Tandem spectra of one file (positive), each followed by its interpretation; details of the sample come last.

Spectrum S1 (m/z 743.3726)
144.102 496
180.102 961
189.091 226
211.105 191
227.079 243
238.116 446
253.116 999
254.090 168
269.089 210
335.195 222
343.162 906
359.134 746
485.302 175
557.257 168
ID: Small ions: 144.102 C7H14NO2+. Elutes at 290 s.

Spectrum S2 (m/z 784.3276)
86.096 54 C5H12N+
100.076 175 C5H10NO+
120.081 108 C8H10N+
144.102 375 C7H14NO2+
168.081 89
442.155 76
487.265 60
602.277 999
603.285 86
628.255 84
629.276 56
649.744 56
695.603 56
784.321 189 C39H51N7NaO5S2+ (precursor)
ID: [M+Na]+ of C39H51N7O5S2; a weak lead is CC(C)c1nc(CN(C)C(=O)NC(CN2CCOCC2)C(=O)NC(CCC(Cc2ccccc2)NC(=O)OCc2cncs2)Cc2ccccc2)cs1 or something close to it. This ion alone may not settle the call. Confidence 0.51. Elutes at 289 s.

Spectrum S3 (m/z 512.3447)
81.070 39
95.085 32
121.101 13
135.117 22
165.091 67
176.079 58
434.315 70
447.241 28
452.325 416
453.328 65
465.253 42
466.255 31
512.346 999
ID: Neutral losses: C2H4O2 to 452.325. Small ions: 135.117 C10H15+, 95.085 C7H11+, 81.070 C6H9+. Elutes at 316 s.

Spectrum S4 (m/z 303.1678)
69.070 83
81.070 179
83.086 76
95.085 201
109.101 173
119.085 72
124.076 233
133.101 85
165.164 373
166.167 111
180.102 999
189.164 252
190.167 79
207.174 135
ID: Small ions: 165.164 C12H21+, 133.101 C10H13+, 124.076 C7H10NO+, 119.085 C9H11+, 109.101 C8H13+, 95.085 C7H11+, 83.086 C6H11+, 81.070 C6H9+, 69.070 C5H9+. Elutes at 307 s.

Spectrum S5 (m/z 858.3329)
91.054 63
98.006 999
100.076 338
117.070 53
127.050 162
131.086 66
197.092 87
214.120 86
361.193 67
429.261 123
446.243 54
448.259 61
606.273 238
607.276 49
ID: Small ions: 131.086 C10H11+, 127.050 C5H7N2O2+, 117.070 C9H9+, 100.076 C5H10NO+, 91.054 C7H7+. Elutes at 289 s.

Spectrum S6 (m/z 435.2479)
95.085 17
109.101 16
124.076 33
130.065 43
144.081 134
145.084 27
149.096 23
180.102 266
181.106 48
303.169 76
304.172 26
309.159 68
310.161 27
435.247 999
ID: Small ions: 149.096 C10H13O+, 144.081 C10H10N+, 130.065 C9H8N+, 124.076 C7H10NO+, 109.101 C8H13+, 95.085 C7H11+. Elutes at 316 s.

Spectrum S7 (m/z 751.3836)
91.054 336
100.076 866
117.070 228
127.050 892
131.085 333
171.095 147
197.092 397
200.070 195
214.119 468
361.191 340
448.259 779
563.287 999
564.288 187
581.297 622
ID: Small ions: 131.085 C10H11+, 127.050 C5H7N2O2+, 117.070 C9H9+, 100.076 C5H10NO+, 91.054 C7H7+. Elutes at 283 s.

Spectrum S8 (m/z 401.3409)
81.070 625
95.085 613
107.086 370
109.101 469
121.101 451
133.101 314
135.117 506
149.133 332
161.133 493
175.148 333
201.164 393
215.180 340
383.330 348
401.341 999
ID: Neutral losses: H2O to 383.330. Small ions: 161.133 C12H17+, 149.133 C11H17+, 135.117 C10H15+, 133.101 C10H13+, 121.101 C9H13+, 109.101 C8H13+, 107.086 C8H11+, 95.085 C7H11+, 81.070 C6H9+. Elutes at 312 s.

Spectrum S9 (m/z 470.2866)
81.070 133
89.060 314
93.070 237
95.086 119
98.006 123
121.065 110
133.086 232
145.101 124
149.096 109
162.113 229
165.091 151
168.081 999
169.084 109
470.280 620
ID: Small ions: 162.113 C7H16NO3+, 145.101 C11H13+, 133.086 C6H13O3+, 121.065 C8H9O+, 95.086 C7H11+, 93.070 C7H9+, 89.060 C4H9O2+, 81.070 C6H9+. Elutes at 291 s.

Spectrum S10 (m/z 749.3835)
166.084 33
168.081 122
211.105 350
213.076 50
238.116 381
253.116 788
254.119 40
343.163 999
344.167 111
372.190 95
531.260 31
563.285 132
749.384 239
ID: Candidate ion formulas, none certain: C38H57N2O13+, score 0.12. Elutes at 285 s.

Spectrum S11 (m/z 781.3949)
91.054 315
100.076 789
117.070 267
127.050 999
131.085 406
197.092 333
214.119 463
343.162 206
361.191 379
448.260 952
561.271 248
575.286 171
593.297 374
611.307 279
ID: Small ions: 131.085 C10H11+, 127.050 C5H7N2O2+, 117.070 C9H9+, 100.076 C5H10NO+, 91.054 C7H7+. Elutes at 287 s.

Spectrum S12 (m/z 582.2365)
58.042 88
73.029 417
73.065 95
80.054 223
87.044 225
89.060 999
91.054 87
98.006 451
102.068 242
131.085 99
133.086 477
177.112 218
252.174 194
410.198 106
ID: Small ions: 133.086 C6H13O3+, 131.085 C10H11+, 91.054 C7H7+, 89.060 C4H9O2+, 87.044 C4H7O2+, 73.065 C4H9O+, 73.029 C3H5O2+. Elutes at 275 s.

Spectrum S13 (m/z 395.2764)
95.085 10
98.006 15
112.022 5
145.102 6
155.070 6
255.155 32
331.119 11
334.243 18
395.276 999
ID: Small ions: 155.070 C8H11O3+, 145.102 C11H13+, 95.085 C7H11+. Elutes at 306 s.

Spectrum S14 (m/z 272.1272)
57.070 41 C4H9+
90.055 593 C3H8NO2+ (loss of C13H10O)
95.085 50 C7H11+ (loss of C9H7NO3)
98.060 77 C5H8NO+ (loss of C11H10O2)
109.101 34
115.054 36
135.044 258 C8H7O2+ (loss of C8H11NO)
143.049 49 C10H7O+ (loss of C6H11NO2)
171.044 46 C11H7O2+ (loss of C5H11NO)
173.060 44 C11H9O2+ (loss of C5H9NO)
195.138 54
201.055 999 C12H9O3+ (loss of C4H9N)
202.058 63
272.128 847 C16H18NO3+ (precursor)
ID: Likely Piperyline, O=C(C=CC=Cc1ccc2c(c1)OCO2)N1CCCC1 (C16H17NO3, [M+H]+). Likely class: Benzodioxoles. Confidence 0.82. Elutes at 295 s.
Possible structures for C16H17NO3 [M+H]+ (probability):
82% Piperyline, O=C(C=CC=Cc1ccc2c(c1)OCO2)N1CCCC1
18% none of these

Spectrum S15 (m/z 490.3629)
81.070 29 C6H9+
85.028 34 C4H5O2+
95.060 425 C5H7N2+
95.085 27 C7H11+
112.087 133 C5H10N3+
136.087 146 C7H10N3+
154.097 423 C7H12N3O+
205.158 32 C14H21O+
371.305 86 C24H39N2O+ (loss of C4H9NO3)
430.343 248 C26H44N3O2+ (loss of C2H4O2)
431.336 50
448.352 30 C26H46N3O3+ (loss of C2H2O)
454.342 37 C28H44N3O2+ (loss of 2 H2O)
490.364 999 C28H48N3O4+ (precursor)
ID: Tentative composition C28H48N3O4+. Confidence 0.51. Elutes at 313 s.

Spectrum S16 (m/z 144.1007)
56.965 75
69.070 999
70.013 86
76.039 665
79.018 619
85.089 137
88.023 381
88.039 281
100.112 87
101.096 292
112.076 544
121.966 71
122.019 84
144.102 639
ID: Neutral losses: CH4O to 112.076, HNCO to 101.096, C4H8 to 88.039, C5H8 to 76.039. Small ions: 112.076 C6H10NO+, 101.096 C6H13O+, 100.112 C6H14N+, 88.039 C3H6NO2+, 76.039 C2H6NO2+, 69.070 C5H9+. Elutes at 291 s.

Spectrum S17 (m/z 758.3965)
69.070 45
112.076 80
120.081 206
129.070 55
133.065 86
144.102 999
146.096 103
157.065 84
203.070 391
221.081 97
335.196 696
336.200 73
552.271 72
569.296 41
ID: Small ions: 146.096 C10H12N+, 144.102 C7H14NO2+, 129.070 C10H9+, 120.081 C8H10N+, 112.076 C6H10NO+. Elutes at 288 s.

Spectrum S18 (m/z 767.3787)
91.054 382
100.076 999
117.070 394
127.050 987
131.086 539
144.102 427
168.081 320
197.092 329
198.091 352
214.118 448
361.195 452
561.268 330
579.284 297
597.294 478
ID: Small ions: 144.102 C7H14NO2+, 131.086 C10H11+, 127.050 C5H7N2O2+, 117.070 C9H9+, 100.076 C5H10NO+, 91.054 C7H7+. Elutes at 276 s.

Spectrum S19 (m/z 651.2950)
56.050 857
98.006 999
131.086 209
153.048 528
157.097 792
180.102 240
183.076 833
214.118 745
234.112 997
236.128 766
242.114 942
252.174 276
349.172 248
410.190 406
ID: Small ions: 131.086 C10H11+, 56.050 C3H6N+. Elutes at 278 s.

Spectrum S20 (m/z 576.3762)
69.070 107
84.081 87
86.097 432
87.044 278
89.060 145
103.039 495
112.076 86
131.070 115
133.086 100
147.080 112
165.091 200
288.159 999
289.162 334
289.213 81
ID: Small ions: 131.070 C6H11O3+, 103.039 C4H7O3+, 89.060 C4H9O2+, 87.044 C4H7O2+, 86.097 C5H12N+, 84.081 C5H10N+, 69.070 C5H9+. Elutes at 317 s.

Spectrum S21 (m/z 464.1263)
69.070 58 C5H9+
90.055 43 C3H8NO2+
143.006 34 C7H5ClF+
202.050 14
342.033 40
360.043 239 C18H12ClFNO4+ (loss of C5H12O2)
361.046 21
378.054 405 C18H14ClFNO5+ (loss of C5H10O)
379.057 36
428.316 63
464.127 999 C23H24ClFNO6+ (precursor)
ID: [M+H]+ of C23H23ClFNO6; a weak lead is COc1cc2c(cc1Cc1c(O)ccc(Cl)c1F)c(=O)c(C(=O)O)cn2C(CO)C(C)C or something close to it. Likely class: Quinolines and derivatives. Confidence 0.52. Elutes at 309 s.
Possible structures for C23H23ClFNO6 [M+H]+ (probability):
30% COc1cc2c(cc1Cc1ccc(O)c(Cl)c1F)c(=O)c(C(=O)O)cn2C(CO)C(C)C
13% COc1cc2c(cc1C(O)c1cccc(Cl)c1F)c(=O)c(C(=O)O)cn2C(CO)C(C)C
8% COc1cc(Cc2cccc(Cl)c2F)c2c(c1)N(C(CO)C(C)C)C(=O)C(C(=O)O)C2=O
5% COc1cc2c(cc1Cc1cccc(Cl)c1F)C(=O)C(C(=O)O)=C[N+]2([O-])C(CO)C(C)C
3% COc1cc2c(cc1Cc1c(O)ccc(Cl)c1F)c(=O)c(C(=O)O)cn2C(CO)C(C)C
41% none of these

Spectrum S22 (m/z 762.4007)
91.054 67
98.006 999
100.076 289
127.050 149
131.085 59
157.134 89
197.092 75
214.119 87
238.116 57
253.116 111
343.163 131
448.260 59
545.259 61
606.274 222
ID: Small ions: 157.134 C8H17N2O+, 131.085 C10H11+, 127.050 C5H7N2O2+, 100.076 C5H10NO+, 91.054 C7H7+. Elutes at 280 s.

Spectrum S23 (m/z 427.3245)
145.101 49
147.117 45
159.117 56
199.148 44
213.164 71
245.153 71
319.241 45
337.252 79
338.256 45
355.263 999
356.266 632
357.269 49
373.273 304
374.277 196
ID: C24H44NO5+; most likely C24H40O5 as [M+NH4]+. No structure assigned. Likely class: Steroids and steroid derivatives. What was isolated is the M+1 isotope of that ion. Confidence 0.87. Elutes at 299 s.

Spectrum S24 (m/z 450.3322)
76.040 82 C2H6NO2+
81.070 57 C6H9+
95.060 246 C5H7N2+
112.087 96 C5H10N3+
113.071 79 C5H9N2O+
136.087 85 C7H10N3+
154.098 300 C7H12N3O+
201.164 43 C15H21+
321.257 64 C24H33+ (loss of CH11N3O4)
326.115 65
339.268 67 C24H35O+ (loss of CH9N3O3)
391.296 93 C23H39N2O3+ (loss of C2H5NO)
414.301 139
450.332 999 C25H44N3O4+ (precursor)
ID: Tentative composition C25H44N3O4+. Confidence 0.59. Elutes at 275 s.

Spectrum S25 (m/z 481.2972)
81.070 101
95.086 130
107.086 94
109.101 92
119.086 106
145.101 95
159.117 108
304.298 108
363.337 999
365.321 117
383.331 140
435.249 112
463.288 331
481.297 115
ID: Ion formula C27H45O5S+; adduct and structure open. A better scan would help confirm this. Elutes at 315 s.

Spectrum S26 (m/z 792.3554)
91.054 131 C7H7+
98.006 999 C4H4NS+
98.060 630 C5H8NO+
99.068 152
100.076 142 C5H10NO+
117.070 120 C9H9+
127.050 278 C5H7N2O2+
131.085 149 C10H11+
140.053 409 C7H10NS+
171.095 632 C8H15N2S+
506.251 452
543.242 131
560.269 174
604.260 399
ID: C40H54N7O6S2+; most likely C40H53N7O6S2 as [M+H]+. No structure assigned. Likely class: Carboxylic acids and derivatives. Confidence 0.78. Elutes at 298 s.
Possible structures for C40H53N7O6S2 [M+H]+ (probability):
4% CC(C)c1nc(CN(C)C(=O)NC(CCN2CCOCC2)C(=O)NC(Cc2ccccc2)CC(O)C(Cc2ccccc2)NC(=O)OCc2cncs2)cs1 (in silico)
3% CC(C)c1nc(CN(C)C(=O)NC(CCN2CCOCC2)C(=O)NC(CCC(Cc2cccc(O)c2)NC(=O)OCc2cncs2)Cc2ccccc2)cs1 (in silico)
3% CC(C)c1nc(CN(C)C(=O)NC(CCN2CCOCC2)C(=O)NC(CCC(Cc2ccccc2)NC(=O)OCc2cncs2)Cc2ccccc2O)cs1 (in silico)
90% none of these

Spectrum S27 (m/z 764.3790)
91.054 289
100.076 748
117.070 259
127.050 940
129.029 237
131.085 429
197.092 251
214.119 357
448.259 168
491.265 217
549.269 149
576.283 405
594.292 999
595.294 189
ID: Small ions: 131.085 C10H11+, 127.050 C5H7N2O2+, 117.070 C9H9+, 100.076 C5H10NO+, 91.054 C7H7+. Elutes at 283 s.

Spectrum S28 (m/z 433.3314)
76.040 569
81.070 351 C6H9+
107.086 279 C8H11+
109.101 445 C8H13+
145.101 256 C11H13+
158.081 286
213.164 333 C16H21+
321.257 261 C24H33+ (loss of C3H12O4)
339.268 438 C24H35O+ (loss of C3H10O3)
340.271 275
379.300 308 C27H39O+ (loss of 3 H2O)
397.310 425 C27H41O2+ (loss of 2 H2O)
414.301 999
415.304 724
ID: Tentative composition C27H45O4+. A better scan would help confirm this. Confidence 0.90. Elutes at 286 s.

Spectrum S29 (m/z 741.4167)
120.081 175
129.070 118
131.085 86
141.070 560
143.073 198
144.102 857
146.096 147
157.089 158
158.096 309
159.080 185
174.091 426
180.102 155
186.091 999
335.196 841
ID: Small ions: 158.096 C11H12N+, 146.096 C10H12N+, 144.102 C7H14NO2+, 141.070 C11H9+, 131.085 C10H11+, 129.070 C10H9+, 120.081 C8H10N+. Elutes at 282 s.

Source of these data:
Organism or sample type: Homo sapiens
Instrument: Q Exactive
Study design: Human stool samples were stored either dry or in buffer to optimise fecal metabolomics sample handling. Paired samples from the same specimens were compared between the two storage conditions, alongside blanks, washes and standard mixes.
Method: C18 RP UHPLC positive, Q Exactive
Treatment: stored dry (no buffer)
Material: stool
Study: Neurogerm Core buffer-stored samples.
MassIVE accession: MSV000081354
